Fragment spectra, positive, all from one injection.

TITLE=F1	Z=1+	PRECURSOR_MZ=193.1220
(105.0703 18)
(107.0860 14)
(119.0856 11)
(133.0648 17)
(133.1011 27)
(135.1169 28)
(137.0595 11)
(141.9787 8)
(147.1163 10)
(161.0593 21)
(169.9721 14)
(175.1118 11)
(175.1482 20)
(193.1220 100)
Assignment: Small ions: 147.1163 C11H15+, 135.1169 C10H15+, 133.1011 C10H13+, 119.0856 C9H11+, 107.0860 C8H11+, 105.0703 C8H9+. No confident formula. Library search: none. It comes off at 259 s.

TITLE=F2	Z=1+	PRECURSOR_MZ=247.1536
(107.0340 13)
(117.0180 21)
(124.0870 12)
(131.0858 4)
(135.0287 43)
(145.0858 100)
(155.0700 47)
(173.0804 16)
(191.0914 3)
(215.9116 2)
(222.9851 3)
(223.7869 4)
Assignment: Small ions: 145.0858 C7H13O3+, 124.0870 C6H10N3+, 107.0340 C3H7O4+. No confident formula. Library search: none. It comes off at 259 s.

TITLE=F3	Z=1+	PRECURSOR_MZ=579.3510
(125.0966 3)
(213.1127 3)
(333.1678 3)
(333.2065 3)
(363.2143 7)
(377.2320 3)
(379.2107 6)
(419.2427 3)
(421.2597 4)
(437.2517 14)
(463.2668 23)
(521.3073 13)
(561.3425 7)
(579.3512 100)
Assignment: Small ions: 125.0966 C8H13O+. No confident formula. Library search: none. It comes off at 258 s.

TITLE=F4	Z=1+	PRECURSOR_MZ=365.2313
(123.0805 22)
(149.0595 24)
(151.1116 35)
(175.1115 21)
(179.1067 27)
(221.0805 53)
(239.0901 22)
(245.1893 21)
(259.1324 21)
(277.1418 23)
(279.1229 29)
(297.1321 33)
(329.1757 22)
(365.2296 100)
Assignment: Small ions: 151.1116 C10H15O+, 123.0805 C8H11O+. No confident formula. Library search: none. It comes off at 272 s.

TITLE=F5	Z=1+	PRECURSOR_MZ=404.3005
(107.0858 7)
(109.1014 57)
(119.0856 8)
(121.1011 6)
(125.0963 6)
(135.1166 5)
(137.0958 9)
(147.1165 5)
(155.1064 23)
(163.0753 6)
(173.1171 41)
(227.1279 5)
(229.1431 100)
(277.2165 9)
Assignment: Small ions: 173.1171 C9H17O3+, 155.1064 C9H15O2+, 147.1165 C11H15+, 137.0958 C9H13O+, 135.1166 C10H15+, 125.0963 C8H13O+, 121.1011 C9H13+, 119.0856 C9H11+, 109.1014 C8H13+, 107.0858 C8H11+. No confident formula. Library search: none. It comes off at 274 s.

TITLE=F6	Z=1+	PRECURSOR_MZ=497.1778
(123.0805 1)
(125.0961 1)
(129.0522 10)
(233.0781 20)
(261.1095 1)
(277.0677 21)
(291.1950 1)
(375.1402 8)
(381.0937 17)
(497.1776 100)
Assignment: Small ions: 125.0961 C8H13O+, 123.0805 C8H11O+. No confident formula. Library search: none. It comes off at 277 s.

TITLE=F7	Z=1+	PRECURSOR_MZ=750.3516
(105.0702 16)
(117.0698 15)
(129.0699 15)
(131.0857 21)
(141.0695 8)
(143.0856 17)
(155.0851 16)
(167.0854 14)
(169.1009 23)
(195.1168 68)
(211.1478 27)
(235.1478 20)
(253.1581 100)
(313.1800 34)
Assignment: Small ions: 169.1009 C13H13+, 155.0851 C12H11+, 143.0856 C11H11+, 141.0695 C11H9+, 131.0857 C10H11+, 129.0699 C10H9+, 117.0698 C9H9+, 105.0702 C8H9+. No confident formula. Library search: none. It comes off at 264 s.

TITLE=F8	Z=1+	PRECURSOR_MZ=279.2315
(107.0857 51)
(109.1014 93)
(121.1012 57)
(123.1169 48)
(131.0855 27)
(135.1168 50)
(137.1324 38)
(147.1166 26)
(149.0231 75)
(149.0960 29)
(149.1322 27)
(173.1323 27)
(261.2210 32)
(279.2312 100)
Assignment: Small ions: 149.1322 C11H17+, 149.0960 C10H13O+, 147.1166 C11H15+, 137.1324 C10H17+, 135.1168 C10H15+, 123.1169 C9H15+, 121.1012 C9H13+, 109.1014 C8H13+, 107.0857 C8H11+. No confident formula. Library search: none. It comes off at 280 s.

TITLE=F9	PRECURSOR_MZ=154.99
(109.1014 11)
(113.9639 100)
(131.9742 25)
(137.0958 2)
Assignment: Probably not a sample metabolite as such: iron adduct ion, FeC4H7N2O+. Confidence 0.92. It comes off at 280 s.

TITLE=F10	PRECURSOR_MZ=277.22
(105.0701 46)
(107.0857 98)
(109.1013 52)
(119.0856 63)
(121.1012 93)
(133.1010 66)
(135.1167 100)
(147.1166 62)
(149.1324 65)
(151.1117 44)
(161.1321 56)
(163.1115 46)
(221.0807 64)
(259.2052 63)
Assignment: No confident formula. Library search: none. It comes off at 282 s.

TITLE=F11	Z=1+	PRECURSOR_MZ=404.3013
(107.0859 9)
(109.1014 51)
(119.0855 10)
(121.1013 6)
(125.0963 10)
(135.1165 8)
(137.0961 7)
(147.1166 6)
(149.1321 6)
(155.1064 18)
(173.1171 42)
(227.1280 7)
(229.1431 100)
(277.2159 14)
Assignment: Small ions: 173.1171 C9H17O3+, 155.1064 C9H15O2+, 149.1321 C11H17+, 147.1166 C11H15+, 137.0961 C9H13O+, 135.1165 C10H15+, 125.0963 C8H13O+, 121.1013 C9H13+, 119.0855 C9H11+, 109.1014 C8H13+, 107.0859 C8H11+. No confident formula. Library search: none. It comes off at 266 s.

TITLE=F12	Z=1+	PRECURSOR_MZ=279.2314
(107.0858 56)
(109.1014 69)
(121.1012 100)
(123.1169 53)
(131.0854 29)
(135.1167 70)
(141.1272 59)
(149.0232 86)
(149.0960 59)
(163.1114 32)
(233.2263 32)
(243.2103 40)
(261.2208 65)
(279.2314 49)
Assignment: Small ions: 149.0960 C10H13O+, 141.1272 C9H17O+, 135.1167 C10H15+, 123.1169 C9H15+, 121.1012 C9H13+, 109.1014 C8H13+, 107.0858 C8H11+. No confident formula. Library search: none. It comes off at 274 s.

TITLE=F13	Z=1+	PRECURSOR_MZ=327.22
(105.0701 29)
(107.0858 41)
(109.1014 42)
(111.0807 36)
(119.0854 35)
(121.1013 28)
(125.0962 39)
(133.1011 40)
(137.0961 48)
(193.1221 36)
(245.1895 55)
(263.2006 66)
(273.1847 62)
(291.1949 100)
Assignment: Small ions: 137.0961 C9H13O+, 133.1011 C10H13+, 125.0962 C8H13O+, 121.1013 C9H13+, 119.0854 C9H11+, 111.0807 C7H11O+, 109.1014 C8H13+, 107.0858 C8H11+, 105.0701 C8H9+. No confident formula. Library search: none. It comes off at 261 s.

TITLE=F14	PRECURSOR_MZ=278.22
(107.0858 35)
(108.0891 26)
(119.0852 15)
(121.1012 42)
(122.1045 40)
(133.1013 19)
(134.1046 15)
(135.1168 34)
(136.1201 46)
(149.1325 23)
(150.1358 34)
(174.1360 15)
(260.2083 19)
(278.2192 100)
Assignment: Ion formula probably C18H29O2+. The selected precursor is its M+1 isotope peak. It comes off at 268 s.

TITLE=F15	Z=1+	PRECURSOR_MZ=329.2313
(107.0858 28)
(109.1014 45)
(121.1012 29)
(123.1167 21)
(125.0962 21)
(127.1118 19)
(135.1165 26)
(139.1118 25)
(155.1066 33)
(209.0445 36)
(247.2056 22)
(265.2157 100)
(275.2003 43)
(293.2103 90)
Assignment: Small ions: 155.1066 C9H15O2+, 139.1118 C9H15O+, 135.1165 C10H15+, 127.1118 C8H15O+, 125.0962 C8H13O+, 123.1167 C9H15+, 121.1012 C9H13+, 109.1014 C8H13+, 107.0858 C8H11+. No confident formula. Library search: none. It comes off at 267 s.

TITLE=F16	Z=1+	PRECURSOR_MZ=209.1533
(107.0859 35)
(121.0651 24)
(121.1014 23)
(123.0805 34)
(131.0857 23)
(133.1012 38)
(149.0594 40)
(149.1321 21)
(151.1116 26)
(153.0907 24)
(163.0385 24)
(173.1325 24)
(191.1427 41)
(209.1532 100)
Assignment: Small ions: 151.1116 C10H15O+, 149.1321 C11H17+, 133.1012 C10H13+, 123.0805 C8H11O+, 121.1014 C9H13+, 121.0651 C8H9O+, 107.0859 C8H11+. No confident formula. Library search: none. It comes off at 260 s.

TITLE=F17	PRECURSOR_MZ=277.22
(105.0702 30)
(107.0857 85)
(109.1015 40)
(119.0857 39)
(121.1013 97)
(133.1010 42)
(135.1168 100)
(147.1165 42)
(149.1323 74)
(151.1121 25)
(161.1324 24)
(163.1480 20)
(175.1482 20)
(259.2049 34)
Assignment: No confident formula. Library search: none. It comes off at 269 s.

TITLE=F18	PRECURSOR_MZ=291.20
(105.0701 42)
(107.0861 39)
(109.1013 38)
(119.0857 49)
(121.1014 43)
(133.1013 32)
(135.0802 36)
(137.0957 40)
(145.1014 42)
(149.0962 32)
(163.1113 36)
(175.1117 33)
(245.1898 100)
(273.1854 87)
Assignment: No confident formula. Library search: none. It comes off at 262 s.

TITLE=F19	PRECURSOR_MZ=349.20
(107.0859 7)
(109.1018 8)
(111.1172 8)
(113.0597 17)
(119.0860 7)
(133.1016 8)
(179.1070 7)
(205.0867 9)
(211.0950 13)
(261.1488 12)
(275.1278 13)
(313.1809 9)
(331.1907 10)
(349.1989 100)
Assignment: Small ions: 133.1016 C10H13+, 119.0860 C9H11+, 113.0597 C6H9O2+, 111.1172 C8H15+, 109.1018 C8H13+, 107.0859 C8H11+. No confident formula. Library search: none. It comes off at 270 s.

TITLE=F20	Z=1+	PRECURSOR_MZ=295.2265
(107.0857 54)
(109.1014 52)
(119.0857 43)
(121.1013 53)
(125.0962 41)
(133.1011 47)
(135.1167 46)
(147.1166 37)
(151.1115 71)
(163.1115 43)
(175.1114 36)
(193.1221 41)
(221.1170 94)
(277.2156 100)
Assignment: Small ions: 163.1115 C11H15O+, 151.1115 C10H15O+, 147.1166 C11H15+, 135.1167 C10H15+, 133.1011 C10H13+, 125.0962 C8H13O+, 121.1013 C9H13+, 119.0857 C9H11+, 109.1014 C8H13+, 107.0857 C8H11+. No confident formula. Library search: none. It comes off at 277 s.

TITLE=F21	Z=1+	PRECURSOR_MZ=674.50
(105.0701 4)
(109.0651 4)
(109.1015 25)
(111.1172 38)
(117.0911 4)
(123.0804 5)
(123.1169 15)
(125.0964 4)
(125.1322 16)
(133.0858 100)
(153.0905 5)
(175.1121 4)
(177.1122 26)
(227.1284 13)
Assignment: Small ions: 133.0858 C6H13O3+, 125.1322 C9H17+, 123.1169 C9H15+, 123.0804 C8H11O+, 111.1172 C8H15+, 109.1015 C8H13+. Often a marker: 133.0858 (polyethylene glycol unit); isomers are possible. No confident formula. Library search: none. It comes off at 274 s.

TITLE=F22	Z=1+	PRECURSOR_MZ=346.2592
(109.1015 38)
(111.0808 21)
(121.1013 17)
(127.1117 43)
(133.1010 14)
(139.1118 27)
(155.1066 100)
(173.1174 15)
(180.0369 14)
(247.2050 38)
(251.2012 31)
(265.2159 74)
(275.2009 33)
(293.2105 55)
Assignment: Small ions: 173.1174 C9H17O3+, 155.1066 C9H15O2+, 139.1118 C9H15O+, 133.1010 C10H13+, 127.1117 C8H15O+, 121.1013 C9H13+, 111.0808 C7H11O+, 109.1015 C8H13+. No confident formula. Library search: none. It comes off at 273 s.

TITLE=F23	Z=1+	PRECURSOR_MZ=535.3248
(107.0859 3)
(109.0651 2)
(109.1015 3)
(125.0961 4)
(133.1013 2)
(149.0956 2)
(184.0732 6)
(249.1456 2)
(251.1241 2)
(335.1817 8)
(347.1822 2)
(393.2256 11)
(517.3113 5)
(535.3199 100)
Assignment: Small ions: 133.1013 C10H13+, 125.0961 C8H13O+, 109.1015 C8H13+, 109.0651 C7H9O+, 107.0859 C8H11+. No confident formula. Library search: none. It comes off at 263 s.

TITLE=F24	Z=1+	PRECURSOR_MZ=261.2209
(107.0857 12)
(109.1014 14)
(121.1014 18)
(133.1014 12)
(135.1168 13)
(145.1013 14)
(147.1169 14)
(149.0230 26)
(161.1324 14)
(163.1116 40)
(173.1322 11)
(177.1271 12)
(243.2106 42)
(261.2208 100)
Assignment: Small ions: 173.1322 C13H17+, 163.1116 C11H15O+, 161.1324 C12H17+, 147.1169 C11H15+, 145.1013 C11H13+, 135.1168 C10H15+, 133.1014 C10H13+, 121.1014 C9H13+, 109.1014 C8H13+, 107.0857 C8H11+. No confident formula. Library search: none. It comes off at 267 s.

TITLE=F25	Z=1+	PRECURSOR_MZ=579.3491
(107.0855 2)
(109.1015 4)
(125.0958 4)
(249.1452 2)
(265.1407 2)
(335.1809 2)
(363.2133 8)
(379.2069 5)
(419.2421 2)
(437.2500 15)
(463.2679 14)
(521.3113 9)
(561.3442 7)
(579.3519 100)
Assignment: Small ions: 109.1015 C8H13+, 107.0855 C8H11+. No confident formula. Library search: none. It comes off at 266 s.

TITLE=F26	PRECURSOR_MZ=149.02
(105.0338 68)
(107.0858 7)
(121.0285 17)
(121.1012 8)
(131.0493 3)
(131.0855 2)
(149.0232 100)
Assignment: No confident formula. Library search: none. It comes off at 269 s.

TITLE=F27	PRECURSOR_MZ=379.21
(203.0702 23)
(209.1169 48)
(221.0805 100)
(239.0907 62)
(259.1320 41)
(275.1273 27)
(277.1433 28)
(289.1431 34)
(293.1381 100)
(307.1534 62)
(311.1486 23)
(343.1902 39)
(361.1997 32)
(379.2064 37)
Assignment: No confident formula. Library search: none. It comes off at 280 s.

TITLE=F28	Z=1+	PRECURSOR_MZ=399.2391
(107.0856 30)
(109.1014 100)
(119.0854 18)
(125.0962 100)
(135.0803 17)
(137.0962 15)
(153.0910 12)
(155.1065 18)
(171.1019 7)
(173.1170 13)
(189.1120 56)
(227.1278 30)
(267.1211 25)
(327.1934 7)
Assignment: Small ions: 173.1170 C9H17O3+, 171.1019 C9H15O3+, 155.1065 C9H15O2+, 137.0962 C9H13O+, 135.0803 C9H11O+, 125.0962 C8H13O+, 119.0854 C9H11+, 109.1014 C8H13+, 107.0856 C8H11+. No confident formula. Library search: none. It comes off at 268 s.

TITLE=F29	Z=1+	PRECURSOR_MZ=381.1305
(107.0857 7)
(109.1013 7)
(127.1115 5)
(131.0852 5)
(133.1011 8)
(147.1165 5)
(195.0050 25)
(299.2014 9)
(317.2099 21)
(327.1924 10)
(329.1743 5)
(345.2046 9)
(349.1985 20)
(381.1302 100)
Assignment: Small ions: 147.1165 C11H15+, 133.1011 C10H13+, 131.0852 C10H11+, 127.1115 C8H15O+, 109.1013 C8H13+, 107.0857 C8H11+. No confident formula. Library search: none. It comes off at 282 s.

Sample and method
Listed for the study as a whole: Homo sapiens, Felis catus
Instrument: qExactive
Extract: 70% methanol swab extract
Method: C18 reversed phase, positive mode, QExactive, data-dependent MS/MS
Data set: Fermentation Festival Samples GNPS
Tags: Fermentation
